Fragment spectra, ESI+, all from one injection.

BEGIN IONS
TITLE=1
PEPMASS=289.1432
289.1466 999 precursor
234.0921 446
233.0832 128 C14H9N4+
247.0996 128 C15H11N4+
235.0957 93
248.1055 44
236.1005 30
272.1188 30 C18H14N3+
273.1159 19 C17H13N4+
259.0960 18 C16H11N4+
194.0733 16
274.1181 16
208.0892 16
221.0902 15
249.1104 15
167.0666 14
275.1346 13
142.9419 11
83.1142 11
232.1734 10
260.1086 10
121.0948 10
143.1584 10
162.0303 10
235.1785 10
189.9354 10
261.1039 10
185.9309 9
END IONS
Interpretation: C18H17N4+; most likely C18H16N4 as [M+H]+. No structure assigned. Estimated probability 0.82. Eluted at 330 s.

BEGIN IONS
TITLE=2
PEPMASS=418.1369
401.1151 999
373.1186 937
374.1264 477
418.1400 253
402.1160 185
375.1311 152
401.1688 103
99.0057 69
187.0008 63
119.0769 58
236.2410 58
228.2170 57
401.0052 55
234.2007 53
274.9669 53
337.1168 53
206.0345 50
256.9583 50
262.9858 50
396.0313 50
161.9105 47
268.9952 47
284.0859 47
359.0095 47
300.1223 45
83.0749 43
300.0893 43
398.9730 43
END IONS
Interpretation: Mass differences fit NH3 to 401.1151, CH3NO to 373.1186. Eluted at 343 s.

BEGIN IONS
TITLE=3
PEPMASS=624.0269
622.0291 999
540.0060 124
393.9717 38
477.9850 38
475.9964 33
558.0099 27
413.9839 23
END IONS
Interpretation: Likely inorganic or metal-containing ion. This scan alone may not settle the call. Estimated probability 0.56. Eluted at 339 s.

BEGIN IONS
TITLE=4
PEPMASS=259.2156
259.2181 999 precursor
132.0693 181
145.0769 158 C9H9N2+
119.0610 42 C7H7N2+
207.0331 36
225.0423 35
146.0853 34
131.0601 33 C8H7N2+
98.9725 30
159.0922 29 C10H11N2+
134.9958 25
133.0769 23 C8H9N2+
158.9949 21
156.0659 16
175.1187 16
216.0519 16
128.0004 16
161.1048 16
160.0925 15
99.9815 15
131.0829 15
173.1045 15
147.0830 14
248.7623 14
92.9839 14
210.9239 14
209.0135 14
56.9656 13
END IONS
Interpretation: Best ion formula, uncertain: C17H27N2+. Estimated probability 0.60. Eluted at 325 s.
Ranked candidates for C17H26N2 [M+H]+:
2-decyl-1H-benzimidazole, CCCCCCCCCCc1nc2ccccc2[nH]1: 0.18
something else: 0.82

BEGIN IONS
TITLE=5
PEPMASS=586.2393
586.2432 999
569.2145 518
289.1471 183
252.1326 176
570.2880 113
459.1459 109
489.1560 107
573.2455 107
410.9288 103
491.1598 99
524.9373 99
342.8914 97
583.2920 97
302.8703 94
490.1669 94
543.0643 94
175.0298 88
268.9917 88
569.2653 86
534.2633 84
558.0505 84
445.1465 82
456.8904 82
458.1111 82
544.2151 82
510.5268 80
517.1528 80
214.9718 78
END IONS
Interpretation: Tentative formulas, best first: C29H36N3O10+ (50% of fragment height); C31H40NO8S+ (55% of fragment height). Mass differences fit NH3 to 569.2145. Eluted at 312 s.

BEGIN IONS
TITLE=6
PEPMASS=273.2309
273.2328 999 precursor
132.0693 216
145.0759 127 C9H9N2+
146.0814 57
131.0614 43 C8H7N2+
159.0920 23 C10H11N2+
134.0858 21
226.1040 20
115.9491 19
178.7885 19
187.1241 19 C12H15N2+
116.9168 18
231.2610 18
95.0374 18
271.2206 18
158.0872 17
219.1702 17
201.1402 16 C13H17N2+
271.0504 16
72.9863 16
170.9941 16
175.1273 15
215.1520 15 C14H19N2+
242.7679 14
187.1476 13 C14H19+
END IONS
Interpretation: Best ion formula, uncertain: C18H29N2+. Estimated probability 0.51. Eluted at 345 s.

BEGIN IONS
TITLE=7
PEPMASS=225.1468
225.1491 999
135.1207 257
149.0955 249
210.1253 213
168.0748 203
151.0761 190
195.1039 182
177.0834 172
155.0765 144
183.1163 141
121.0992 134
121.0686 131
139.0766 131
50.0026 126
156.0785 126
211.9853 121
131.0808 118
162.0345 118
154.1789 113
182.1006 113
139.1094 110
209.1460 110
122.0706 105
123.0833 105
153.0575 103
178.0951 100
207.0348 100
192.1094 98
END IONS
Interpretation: Best ion formula, uncertain: C13H21O3+. This scan alone may not settle the call. Much of the strong signal is not assigned to this ion. Eluted at 332 s.

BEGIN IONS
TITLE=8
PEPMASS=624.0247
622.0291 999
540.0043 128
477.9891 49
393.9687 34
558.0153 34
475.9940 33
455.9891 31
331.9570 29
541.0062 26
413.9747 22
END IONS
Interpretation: Likely inorganic or metal-containing ion. This scan alone may not settle the call. Estimated probability 0.59. Eluted at 340 s.

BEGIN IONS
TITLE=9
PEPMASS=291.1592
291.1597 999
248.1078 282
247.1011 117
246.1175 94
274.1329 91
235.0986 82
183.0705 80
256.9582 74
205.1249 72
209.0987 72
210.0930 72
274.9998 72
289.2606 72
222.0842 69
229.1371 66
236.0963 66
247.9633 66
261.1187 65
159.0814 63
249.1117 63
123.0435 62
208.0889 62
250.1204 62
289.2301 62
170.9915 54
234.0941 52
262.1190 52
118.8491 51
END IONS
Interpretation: Best ion formula, uncertain: C18H19N4+. Eluted at 355 s.

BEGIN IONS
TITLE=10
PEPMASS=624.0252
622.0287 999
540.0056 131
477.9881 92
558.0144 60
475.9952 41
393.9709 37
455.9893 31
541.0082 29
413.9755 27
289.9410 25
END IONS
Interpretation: Likely inorganic or metal-containing ion. This scan alone may not settle the call. Estimated probability 0.53. Eluted at 322 s.

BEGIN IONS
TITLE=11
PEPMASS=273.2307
273.2340 999 precursor
132.0679 182
145.0768 116 C9H9N2+
146.0826 32
215.1605 23
201.1399 22 C13H17N2+
159.0894 20
187.1285 19
133.0728 17
243.1894 14
131.0637 14
137.1485 14
120.0597 13
195.1308 13
244.0398 13
160.0902 12
222.0439 12
130.8441 12
185.7736 12
91.0326 11
162.1104 11
81.0823 11
105.0368 11
98.1034 10
178.1374 10
229.1743 10
END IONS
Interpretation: Best ion formula, uncertain: C18H29N2+. Estimated probability 0.58. Eluted at 346 s.
Ranked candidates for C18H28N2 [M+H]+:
2-undecyl-1H-benzimidazole, CCCCCCCCCCCc1nc2ccccc2[nH]1: 0.20
something else: 0.80

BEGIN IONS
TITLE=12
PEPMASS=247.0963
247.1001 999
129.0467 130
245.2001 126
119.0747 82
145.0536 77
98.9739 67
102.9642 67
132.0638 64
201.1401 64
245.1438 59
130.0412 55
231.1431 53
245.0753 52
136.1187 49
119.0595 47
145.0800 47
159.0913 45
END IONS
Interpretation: Best ion formula, uncertain: C15H11N4+. This scan alone may not settle the call. Eluted at 315 s.

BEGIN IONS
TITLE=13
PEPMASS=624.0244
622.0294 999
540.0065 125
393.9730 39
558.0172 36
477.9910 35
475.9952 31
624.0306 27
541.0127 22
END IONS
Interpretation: Likely inorganic or metal-containing ion. This scan alone may not settle the call. Estimated probability 0.60. Eluted at 333 s.

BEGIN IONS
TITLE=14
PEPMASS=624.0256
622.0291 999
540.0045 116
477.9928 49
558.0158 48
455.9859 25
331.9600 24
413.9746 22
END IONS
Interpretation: Likely inorganic or metal-containing ion. This scan alone may not settle the call. Estimated probability 0.56. Eluted at 316 s.

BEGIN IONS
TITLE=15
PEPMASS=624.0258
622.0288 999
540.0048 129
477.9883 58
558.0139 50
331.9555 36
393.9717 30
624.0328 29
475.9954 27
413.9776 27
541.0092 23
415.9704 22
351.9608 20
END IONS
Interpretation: Likely inorganic or metal-containing ion. This scan alone may not settle the call. Estimated probability 0.62. Eluted at 320 s.

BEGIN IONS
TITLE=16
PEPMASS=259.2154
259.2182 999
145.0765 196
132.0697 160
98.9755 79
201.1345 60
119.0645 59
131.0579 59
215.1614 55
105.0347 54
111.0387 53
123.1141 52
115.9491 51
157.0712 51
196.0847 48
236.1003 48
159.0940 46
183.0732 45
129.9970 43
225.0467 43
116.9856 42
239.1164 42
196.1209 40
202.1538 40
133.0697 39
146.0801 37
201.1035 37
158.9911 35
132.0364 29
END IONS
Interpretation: Best ion formula, uncertain: C17H27N2+. This scan alone may not settle the call. Eluted at 327 s.

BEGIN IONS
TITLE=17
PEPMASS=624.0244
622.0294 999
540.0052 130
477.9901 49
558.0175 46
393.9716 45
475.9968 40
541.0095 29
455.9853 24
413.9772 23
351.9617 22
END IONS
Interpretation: Likely inorganic or metal-containing ion. This scan alone may not settle the call. Estimated probability 0.66. Eluted at 348 s.

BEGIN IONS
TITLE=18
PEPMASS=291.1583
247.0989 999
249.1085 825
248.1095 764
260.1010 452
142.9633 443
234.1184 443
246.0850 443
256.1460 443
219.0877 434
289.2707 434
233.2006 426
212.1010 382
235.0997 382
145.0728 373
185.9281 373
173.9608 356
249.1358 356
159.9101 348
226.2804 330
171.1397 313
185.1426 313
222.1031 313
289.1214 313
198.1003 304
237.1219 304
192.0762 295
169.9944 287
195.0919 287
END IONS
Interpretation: Fragments with one fitting formula: 171.1397 C10H19O2+. Eluted at 354 s.

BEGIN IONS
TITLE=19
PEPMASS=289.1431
289.1466 999 precursor
234.0917 353
233.0838 147 C14H9N4+
235.0943 117
247.0987 112 C15H11N4+
248.1030 75
194.0753 39
272.1232 34
145.0743 30 C9H9N2+
167.0625 30
273.1170 25
261.1163 24 C16H13N4+
246.0881 21
206.0673 20
275.1219 19
220.0868 18 C14H10N3+
113.9111 18
246.0952 17
180.0776 15
164.8564 15
223.1210 15 C15H15N2+
222.0880 14
236.0938 14
243.0655 13
221.0864 13
247.1781 13
226.2088 12
200.9908 12
END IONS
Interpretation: C18H17N4+; most likely C18H16N4 as [M+H]+. No structure assigned. Estimated probability 0.83. Eluted at 331 s.

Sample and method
MS platform: impact
Run details: material: sea surface water; extract: carbon solid-phase filter; method: injection 20 uL
Dataset: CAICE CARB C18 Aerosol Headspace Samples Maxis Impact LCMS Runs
Tags: CAICE
